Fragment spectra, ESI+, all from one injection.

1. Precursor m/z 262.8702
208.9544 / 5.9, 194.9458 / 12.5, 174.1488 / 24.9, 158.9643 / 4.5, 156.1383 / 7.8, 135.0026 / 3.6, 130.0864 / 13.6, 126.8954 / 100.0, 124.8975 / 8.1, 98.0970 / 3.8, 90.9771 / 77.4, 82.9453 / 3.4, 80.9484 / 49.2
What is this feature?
Reads as inorganic or metal-containing ion. (p = 0.80). RT 0.7 min.

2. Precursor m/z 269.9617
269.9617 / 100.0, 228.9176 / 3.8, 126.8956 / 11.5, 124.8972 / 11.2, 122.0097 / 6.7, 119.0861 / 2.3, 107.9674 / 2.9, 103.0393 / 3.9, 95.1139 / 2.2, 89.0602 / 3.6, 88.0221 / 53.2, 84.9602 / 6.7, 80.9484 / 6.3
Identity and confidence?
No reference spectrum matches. No confident formula. RT 0.7 min.

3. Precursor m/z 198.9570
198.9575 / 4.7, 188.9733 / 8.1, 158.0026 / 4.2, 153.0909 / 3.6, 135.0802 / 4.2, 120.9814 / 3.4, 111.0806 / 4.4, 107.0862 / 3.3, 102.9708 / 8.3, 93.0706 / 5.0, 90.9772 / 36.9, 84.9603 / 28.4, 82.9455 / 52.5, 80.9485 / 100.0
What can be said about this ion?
Reads as inorganic or metal-containing ion. (p = 0.80). RT 0.7 min.

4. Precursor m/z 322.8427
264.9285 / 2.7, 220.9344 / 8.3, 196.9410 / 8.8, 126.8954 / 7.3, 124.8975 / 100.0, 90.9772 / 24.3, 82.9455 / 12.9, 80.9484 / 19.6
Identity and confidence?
Reads as inorganic or metal-containing ion. (p = 0.65). RT 0.7 min.

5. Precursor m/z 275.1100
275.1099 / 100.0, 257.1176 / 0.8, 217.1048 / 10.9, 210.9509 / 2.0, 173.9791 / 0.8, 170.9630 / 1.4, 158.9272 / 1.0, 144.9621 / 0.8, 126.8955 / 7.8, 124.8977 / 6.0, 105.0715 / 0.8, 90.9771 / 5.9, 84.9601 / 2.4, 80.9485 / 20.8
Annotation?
Reads as inorganic or metal-containing ion. (p = 0.80). RT 0.7 min.

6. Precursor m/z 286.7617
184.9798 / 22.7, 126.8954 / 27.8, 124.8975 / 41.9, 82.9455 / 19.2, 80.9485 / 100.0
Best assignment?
Reads as inorganic or metal-containing ion. (p = 0.80). RT 0.8 min.

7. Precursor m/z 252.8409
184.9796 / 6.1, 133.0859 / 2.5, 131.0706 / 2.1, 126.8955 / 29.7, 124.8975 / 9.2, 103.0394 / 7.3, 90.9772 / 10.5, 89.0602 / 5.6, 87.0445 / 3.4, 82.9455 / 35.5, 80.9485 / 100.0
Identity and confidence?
Reads as inorganic or metal-containing ion. (p = 0.80). RT 0.8 min.

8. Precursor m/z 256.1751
250.9392 / 7.5, 239.1488 / 67.8 [C10H23O6+ (loss of NH3)], 232.9284 / 20.9, 214.9178 / 7.2, 204.9334 / 8.6, 195.1229 / 4.2 [C8H19O5+ (loss of C2H7NO)], 186.9228 / 4.2, 177.1123 / 9.2 [C8H17O4+ (loss of C2H9NO2)], 176.9388 / 8.4, 158.9284 / 6.5, 151.0970 / 5.6 [C6H15O4+], 133.0860 / 67.9 [C6H13O3+], 89.0602 / 100.0 [C4H9O2+], 84.9603 / 10.8
Which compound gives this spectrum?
Likely pentaethylene glycol, OCCOCCOCCOCCOCCO (C10H22O6, [M+NH4]+). Likely class: Organooxygen compounds. (p = 0.88). RT 2.5 min.
Chance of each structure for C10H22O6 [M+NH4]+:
- pentaethylene glycol, OCCOCCOCCOCCOCCO 88%
- something else 12%

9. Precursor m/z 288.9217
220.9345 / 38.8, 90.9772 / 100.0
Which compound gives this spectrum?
Reads as inorganic or metal-containing ion. (p = 0.65). RT 2.9 min.

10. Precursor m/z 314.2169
297.1906 / 39.3, 253.1642 / 3.1, 209.1390 / 2.3, 177.1119 / 9.0, 147.1015 / 28.0 [C7H15O3+], 133.0860 / 48.8 [C6H13O3+], 103.0757 / 100.0 [C5H11O2+], 89.0602 / 69.6 [C4H9O2+], 87.0446 / 4.4 [C4H7O2+]
Annotation?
Likely hexaethylene glycol monomethyl ether, COCCOCCOCCOCCOCCOCCO (C13H28O7, [M+NH4]+). Likely class: Organooxygen compounds. (p = 0.80). RT 3.5 min.
Chance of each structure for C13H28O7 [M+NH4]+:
- hexaethylene glycol monomethyl ether, COCCOCCOCCOCCOCCOCCO 80%
- something else 20%

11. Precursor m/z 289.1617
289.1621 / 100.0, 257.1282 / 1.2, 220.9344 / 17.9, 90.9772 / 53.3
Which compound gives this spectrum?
Ion formula C12H26NaO6+; adduct and structure open. Another ion of the same compound would help confirm this. RT 3.6 min.

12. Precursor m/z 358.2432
341.2175 / 23.3 [C15H33O8+ (loss of NH3)], 297.1912 / 3.3, 283.1755 / 3.9, 239.1488 / 4.1 [C10H23O6+], 177.1124 / 15.1 [C8H17O4+], 147.1015 / 23.7 [C7H15O3+], 133.0861 / 64.9 [C6H13O3+], 131.0704 / 2.8, 107.0711 / 2.0, 103.0758 / 63.8 [C5H11O2+], 89.0603 / 100.0 [C4H9O2+], 87.0447 / 6.0 [C4H7O2+]
Which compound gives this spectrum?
Likely COCCOCCOCCOCCOCCOCCOCCO (C15H32O8, [M+NH4]+). Likely class: Organooxygen compounds. (p = 0.75). RT 3.7 min.
Chance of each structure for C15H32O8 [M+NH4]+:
- COCCOCCOCCOCCOCCOCCOCCO 75%
- something else 25%

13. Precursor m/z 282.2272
282.2268 / 3.7 [C13H32NO5+ precursor], 237.1695 / 38.6 [C11H25O5+ (loss of C2H7N)], 179.1283 / 3.0, 161.1173 / 12.6, 148.1054 / 5.6, 147.1022 / 5.4 [C7H15O3+], 121.0861 / 4.8 [C5H13O3+], 117.0912 / 6.9 [C6H13O2+], 104.0792 / 9.3, 103.0758 / 100.0 [C5H11O2+], 101.0600 / 4.1 [C5H9O2+], 90.0635 / 12.4, 89.0602 / 27.2 [C4H9O2+], 87.0446 / 6.4 [C4H7O2+]
Best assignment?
Likely formula C13H28O5 ([M+NH4]+, ion C13H32NO5+). (p = 0.72). RT 4.0 min.

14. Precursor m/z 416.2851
399.2625 / 6.2, 341.2168 / 3.6, 283.1753 / 2.9, 239.1493 / 2.2, 191.1279 / 4.5 [C9H19O4+], 177.1122 / 14.6 [C8H17O4+], 147.1016 / 9.4 [C7H15O3+], 133.0860 / 63.4 [C6H13O3+], 131.0704 / 3.4, 117.0549 / 13.5 [C5H9O3+], 103.0757 / 10.2 [C5H11O2+], 101.0602 / 3.3, 89.0602 / 100.0 [C4H9O2+], 87.0446 / 8.9 [C4H7O2+]
Annotation?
Likely formula C18H38O9 ([M+NH4]+, ion C18H42NO9+). Likely class: Organooxygen compounds. (p = 0.79). RT 4.3 min.
Chance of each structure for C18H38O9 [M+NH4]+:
- 3,6,9,12,15,18,21,24-octaoxahexacosan-1-ol, CCOCCOCCOCCOCCOCCOCCOCCOCCO 41%
- something else 59%

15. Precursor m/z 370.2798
325.2217 / 50.4, 267.1808 / 6.1 [C12H27O6+], 223.1543 / 7.2 [C10H23O5+], 209.1377 / 4.8, 205.1438 / 9.2, 191.1282 / 15.6 [C9H19O4+], 161.1176 / 10.6 [C8H17O3+], 147.1014 / 39.3 [C7H15O3+], 133.0860 / 54.4 [C6H13O3+], 117.0916 / 5.7 [C6H13O2+], 103.0757 / 40.9 [C5H11O2+], 101.0603 / 12.8 [C5H9O2+], 89.0602 / 100.0 [C4H9O2+], 87.0447 / 15.2 [C4H7O2+]
What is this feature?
Ion formula probably C17H40NO7+. (p = 0.64). RT 4.4 min.
Chance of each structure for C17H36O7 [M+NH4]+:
- CCCCOCCOCCOCCOCCOCCOCCOC 18%
- COCCOCCOCCOCCOCCOCCOC(C)(C)C 3%
- something else 79%

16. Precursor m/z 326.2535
281.1963 / 22.8 [C13H29O6+ (loss of C2H7N)], 177.1123 / 10.9 [C8H17O4+], 147.1016 / 30.6 [C7H15O3+], 134.0895 / 5.4, 133.0860 / 54.5 [C6H13O3+], 124.0806 / 5.0, 117.0912 / 15.7 [C6H13O2+], 103.0757 / 25.3 [C5H11O2+], 102.0680 / 8.1, 101.0599 / 7.5 [C5H9O2+], 90.0636 / 8.0, 89.0603 / 100.0 [C4H9O2+], 87.0446 / 19.8 [C4H7O2+], 80.0551 / 8.2
Annotation?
Ion formula probably C15H36NO6+. (p = 0.67). RT 4.5 min.

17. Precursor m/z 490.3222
490.3228 / 3.5 [C21H48NO11+ precursor], 474.6858 / 2.3, 473.2952 / 9.7, 291.9352 / 2.8, 177.1123 / 17.4 [C8H17O4+], 147.1016 / 32.9 [C7H15O3+], 133.0861 / 64.8 [C6H13O3+], 131.0704 / 5.3 [C6H11O3+], 117.0912 / 3.0, 103.0758 / 96.8 [C5H11O2+], 90.1108 / 2.4, 89.0603 / 100.0 [C4H9O2+], 87.0446 / 9.2 [C4H7O2+], 81.0127 / 2.4
Which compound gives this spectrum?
Likely COCCOCCOCCOCCOCCOCCOCCOCCOCCOCCO (C21H44O11, [M+NH4]+). Likely class: Organooxygen compounds. (p = 0.75). RT 4.6 min.
Chance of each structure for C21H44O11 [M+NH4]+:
- COCCOCCOCCOCCOCCOCCOCCOCCOCCOCCO 75%
- something else 25%

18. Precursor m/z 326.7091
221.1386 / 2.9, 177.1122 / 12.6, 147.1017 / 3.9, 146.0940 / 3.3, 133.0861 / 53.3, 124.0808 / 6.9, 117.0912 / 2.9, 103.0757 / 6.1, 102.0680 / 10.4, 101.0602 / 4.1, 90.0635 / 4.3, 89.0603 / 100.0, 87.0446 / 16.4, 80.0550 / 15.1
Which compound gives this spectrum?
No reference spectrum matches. No confident formula. Small ions: 103.0757 C5H11O2+, 89.0603 C4H9O2+, 87.0446 C4H7O2+. Possible markers: 89.0603 (polyethylene glycol unit). RT 4.6 min.

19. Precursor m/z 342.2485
325.2221 / 19.4 [C15H33O7+ (loss of NH3)], 267.1802 / 3.0, 223.1541 / 2.9, 191.1278 / 4.6, 177.1122 / 4.8 [C8H17O4+], 161.1173 / 16.3 [C8H17O3+], 147.1016 / 20.2 [C7H15O3+], 133.0860 / 34.7 [C6H13O3+], 131.1068 / 5.5 [C7H15O2+], 117.0913 / 63.5 [C6H13O2+], 103.0758 / 100.0 [C5H11O2+], 89.0603 / 65.3 [C4H9O2+], 87.0811 / 4.3 [C5H11O+], 87.0447 / 5.4 [C4H7O2+]
What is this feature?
Likely formula C15H32O7 ([M+NH4]+, ion C15H36NO7+). Likely class: Organooxygen compounds. (p = 0.90). RT 4.7 min.

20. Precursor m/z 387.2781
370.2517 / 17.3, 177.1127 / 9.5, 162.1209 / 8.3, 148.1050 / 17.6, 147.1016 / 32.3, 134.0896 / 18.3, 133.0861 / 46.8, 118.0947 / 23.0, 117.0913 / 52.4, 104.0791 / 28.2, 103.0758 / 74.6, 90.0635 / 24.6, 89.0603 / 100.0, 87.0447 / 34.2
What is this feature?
Likely formula C17H36O8 ([M+NH4]+, ion C17H40NO8+). Likely class: Organooxygen compounds. The selected precursor is its M+1 isotope peak. (p = 0.92). RT 4.9 min.

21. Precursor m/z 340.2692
295.2117 / 27.6 [C14H31O6+ (loss of C2H7N)], 161.1173 / 19.6 [C8H17O3+], 148.1050 / 4.8, 147.1017 / 10.7 [C7H15O3+], 133.0862 / 6.0 [C6H13O3+], 131.1068 / 6.0 [C7H15O2+], 117.0912 / 27.4 [C6H13O2+], 115.0756 / 6.5 [C6H11O2+], 114.0917 / 29.0, 103.0758 / 100.0 [C5H11O2+], 101.0601 / 14.4 [C5H9O2+], 90.0635 / 6.6, 89.0602 / 35.3 [C4H9O2+], 87.0446 / 7.4 [C4H7O2+]
Annotation?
Ion formula probably C16H38NO6+. (p = 0.53). RT 5.0 min.

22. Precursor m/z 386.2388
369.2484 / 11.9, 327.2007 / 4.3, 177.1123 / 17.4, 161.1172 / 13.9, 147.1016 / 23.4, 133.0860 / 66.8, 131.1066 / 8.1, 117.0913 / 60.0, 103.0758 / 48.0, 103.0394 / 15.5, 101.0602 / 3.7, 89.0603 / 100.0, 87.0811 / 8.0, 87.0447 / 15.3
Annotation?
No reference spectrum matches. Ranked ion formulas (unconfirmed): C16H36NO9+ (score 0.41, explains 91%). Small ions: 147.1016 C7H15O3+, 133.0860 C6H13O3+, 131.1066 C7H15O2+, 117.0913 C6H13O2+, 103.0758 C5H11O2+, 103.0394 C4H7O3+, 89.0603 C4H9O2+, 87.0811 C5H11O+, 87.0447 C4H7O2+. Possible markers: 133.0860 (polyethylene glycol unit), 89.0603 (polyethylene glycol unit). RT 5.0 min.

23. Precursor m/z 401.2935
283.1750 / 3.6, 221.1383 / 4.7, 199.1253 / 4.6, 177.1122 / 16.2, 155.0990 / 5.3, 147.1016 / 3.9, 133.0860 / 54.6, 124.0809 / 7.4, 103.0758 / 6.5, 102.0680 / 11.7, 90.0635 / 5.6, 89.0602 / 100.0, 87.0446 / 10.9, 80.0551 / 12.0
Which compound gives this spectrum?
Likely formula C18H38O8 ([M+NH4]+, ion C18H42NO8+). Likely class: Organooxygen compounds. The selected precursor is its M+1 isotope peak. (p = 0.78). RT 5.1 min.

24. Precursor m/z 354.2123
223.1537 / 14.6 [C10H23O5+], 205.1436 / 5.0 [C10H21O4+], 173.0809 / 80.8 [C8H13O4+], 165.1125 / 10.4 [C7H17O4+], 147.1016 / 100.0 [C7H15O3+], 133.0862 / 6.8 [C6H13O3+], 129.0913 / 7.7 [C7H13O2+], 115.0754 / 6.2 [C6H11O2+], 115.0393 / 15.2 [C5H7O3+], 103.0758 / 60.7 [C5H11O2+], 101.0600 / 7.5 [C5H9O2+], 89.0603 / 18.7 [C4H9O2+], 87.0446 / 26.8 [C4H7O2+], 85.0654 / 6.4 [C5H9O+]
What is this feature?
Ion formula probably C15H32NO8+. This spectrum alone may not be enough to confirm it. (p = 0.58). RT 5.2 min.

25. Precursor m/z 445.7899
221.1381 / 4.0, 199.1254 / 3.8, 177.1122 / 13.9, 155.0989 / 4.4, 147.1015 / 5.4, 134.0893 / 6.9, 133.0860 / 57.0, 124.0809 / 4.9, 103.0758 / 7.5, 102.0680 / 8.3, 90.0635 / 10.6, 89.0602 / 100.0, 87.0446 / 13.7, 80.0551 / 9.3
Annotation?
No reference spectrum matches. No confident formula. Small ions: 133.0860 C6H13O3+, 103.0758 C5H11O2+, 89.0602 C4H9O2+, 87.0446 C4H7O2+. Possible markers: 133.0860 (polyethylene glycol unit), 89.0602 (polyethylene glycol unit). RT 5.3 min.

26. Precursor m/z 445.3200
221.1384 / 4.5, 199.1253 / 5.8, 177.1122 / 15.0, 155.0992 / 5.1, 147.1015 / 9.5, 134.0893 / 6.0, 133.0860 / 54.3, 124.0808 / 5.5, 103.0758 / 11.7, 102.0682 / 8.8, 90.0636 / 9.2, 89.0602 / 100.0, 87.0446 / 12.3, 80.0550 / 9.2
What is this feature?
Likely formula C20H42O9 ([M+NH4]+, ion C20H46NO9+). Likely class: Organooxygen compounds. The selected precursor is its M+1 isotope peak. (p = 0.85). RT 5.3 min.

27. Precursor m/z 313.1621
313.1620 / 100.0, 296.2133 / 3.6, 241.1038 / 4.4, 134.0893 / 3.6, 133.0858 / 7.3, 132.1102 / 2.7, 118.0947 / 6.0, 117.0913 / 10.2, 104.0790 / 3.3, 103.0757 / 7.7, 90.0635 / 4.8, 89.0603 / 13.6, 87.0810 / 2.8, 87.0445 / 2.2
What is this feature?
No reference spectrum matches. No confident formula. Small ions: 133.0858 C6H13O3+, 117.0913 C6H13O2+, 103.0757 C5H11O2+, 89.0603 C4H9O2+, 87.0810 C5H11O+, 87.0445 C4H7O2+. Possible markers: 133.0858 (polyethylene glycol unit), 89.0603 (polyethylene glycol unit). RT 5.5 min.

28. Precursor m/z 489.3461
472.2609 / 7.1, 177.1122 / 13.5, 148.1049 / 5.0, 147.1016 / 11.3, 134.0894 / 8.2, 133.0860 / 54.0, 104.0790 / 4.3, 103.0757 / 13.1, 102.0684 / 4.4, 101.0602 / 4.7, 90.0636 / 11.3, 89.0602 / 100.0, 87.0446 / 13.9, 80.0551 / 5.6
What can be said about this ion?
Likely formula C22H46O10 ([M+NH4]+, ion C22H50NO10+). Likely class: Organooxygen compounds. The selected precursor is its M+1 isotope peak. (p = 0.92). RT 5.5 min.

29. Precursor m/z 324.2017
307.2114 / 7.5, 187.0964 / 19.9, 175.1329 / 17.9 [C9H19O3+], 173.0809 / 100.0 [C8H13O4+], 133.0861 / 8.7 [C6H13O3+], 129.0911 / 18.8 [C7H13O2+], 117.0913 / 77.8 [C6H13O2+], 115.0756 / 15.8 [C6H11O2+], 115.0392 / 19.4 [C5H7O3+], 103.0757 / 49.8 [C5H11O2+], 101.0601 / 7.7 [C5H9O2+], 89.0603 / 24.7 [C4H9O2+], 87.0446 / 42.6 [C4H7O2+], 85.0654 / 9.7 [C5H9O+]
Best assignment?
Likely formula C14H26O7 ([M+NH4]+, ion C14H30NO7+). (p = 0.82). RT 5.6 min.

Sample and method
Source given for the study: environmental samples
MS platform: Q Exactive
Preparation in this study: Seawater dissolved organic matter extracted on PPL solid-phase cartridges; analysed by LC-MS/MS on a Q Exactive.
This injection: setting: coastal survey (MBHUI); extract: PPL solid phase extraction; material: seawater dissolved organic matter (PPL extract)
Title: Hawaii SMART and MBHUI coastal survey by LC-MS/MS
